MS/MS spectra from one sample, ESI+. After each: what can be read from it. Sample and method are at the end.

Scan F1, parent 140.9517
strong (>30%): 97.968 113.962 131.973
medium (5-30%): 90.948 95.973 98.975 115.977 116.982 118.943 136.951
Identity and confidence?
Reads as inorganic or metal-containing ion. Estimated probability 0.80. It comes off at 15.0 min.

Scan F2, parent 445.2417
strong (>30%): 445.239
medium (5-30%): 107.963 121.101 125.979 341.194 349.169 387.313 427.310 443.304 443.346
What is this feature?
By mass alone: 121.101 C9H13+. It comes off at 14.2 min.

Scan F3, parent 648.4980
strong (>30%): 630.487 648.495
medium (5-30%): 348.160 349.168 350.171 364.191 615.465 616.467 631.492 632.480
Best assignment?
Ion formula probably C42H66NO4+. Estimated probability 0.57. It comes off at 13.2 min.
Assigned peaks: 648.495 C42H66NO4+ (precursor); 630.487 C42H64NO3+; 616.467 C41H62NO3+; 364.191 C23H26NO3+; 348.160 C22H22NO3+

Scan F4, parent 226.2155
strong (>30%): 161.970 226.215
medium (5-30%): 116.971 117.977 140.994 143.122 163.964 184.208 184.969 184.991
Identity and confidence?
Ion formula probably C14H28NO+. A better scan would help confirm this. Some main peaks are unassigned, so the spectrum may be mixed. It comes off at 14.2 min.

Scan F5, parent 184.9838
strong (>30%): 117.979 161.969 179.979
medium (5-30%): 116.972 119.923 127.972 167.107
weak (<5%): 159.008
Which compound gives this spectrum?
Reads as inorganic or metal-containing ion. Estimated probability 0.80. It comes off at 13.0 min.

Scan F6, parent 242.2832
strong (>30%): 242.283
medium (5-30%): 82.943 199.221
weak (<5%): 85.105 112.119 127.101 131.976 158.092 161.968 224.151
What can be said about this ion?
Ion formula probably C16H36N+. It comes off at 14.4 min.

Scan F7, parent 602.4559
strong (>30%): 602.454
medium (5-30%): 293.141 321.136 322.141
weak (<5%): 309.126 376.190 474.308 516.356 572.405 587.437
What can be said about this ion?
Formula candidates: C40H60NO3+ (68% of fragment height). It comes off at 14.0 min.

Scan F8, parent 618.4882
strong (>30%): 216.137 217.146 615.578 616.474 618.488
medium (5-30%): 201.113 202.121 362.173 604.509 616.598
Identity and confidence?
Formula candidates: C41H64NO3+ (60% of fragment height); C34H69NO6P+ (63% of fragment height). It comes off at 13.6 min.

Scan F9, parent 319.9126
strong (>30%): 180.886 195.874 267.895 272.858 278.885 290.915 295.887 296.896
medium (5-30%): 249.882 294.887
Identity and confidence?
Ion formula probably C6H5NNaO7P2S+. A better scan would help confirm this. Some main peaks are unassigned, so the spectrum may be mixed. It comes off at 15.0 min.

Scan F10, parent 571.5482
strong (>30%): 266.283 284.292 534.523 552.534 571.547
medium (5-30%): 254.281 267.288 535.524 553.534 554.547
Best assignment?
Ion formula probably C35H72NO4+. The selected precursor is its M+1 isotope peak. Estimated probability 0.68. It comes off at 13.5 min.

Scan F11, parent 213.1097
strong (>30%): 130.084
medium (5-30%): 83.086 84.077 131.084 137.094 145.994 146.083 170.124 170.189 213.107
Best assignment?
By mass alone: 83.086 C6H11+. It comes off at 14.1 min.

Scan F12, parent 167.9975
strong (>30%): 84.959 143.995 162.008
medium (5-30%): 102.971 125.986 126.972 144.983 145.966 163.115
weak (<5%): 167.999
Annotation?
Reads as inorganic or metal-containing ion. Estimated probability 0.80. It comes off at 14.8 min.

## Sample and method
Mass spectrometer: maXis
Sample metadata: run type: pooled QC
Study: CalTech murine model autism study
Keywords: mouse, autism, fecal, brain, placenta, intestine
